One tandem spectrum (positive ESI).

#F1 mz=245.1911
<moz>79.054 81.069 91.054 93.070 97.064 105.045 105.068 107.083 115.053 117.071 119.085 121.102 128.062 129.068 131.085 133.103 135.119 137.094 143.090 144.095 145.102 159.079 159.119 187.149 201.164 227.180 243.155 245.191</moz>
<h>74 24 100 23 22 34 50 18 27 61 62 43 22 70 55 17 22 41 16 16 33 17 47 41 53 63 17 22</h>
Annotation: Tentative composition C17H25O+. tR 7.5 min.

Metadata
Sample origin: Stachybotrys
Instrument: Xevo G2 Q-Tof
Title: Stachybotrys at
Accession: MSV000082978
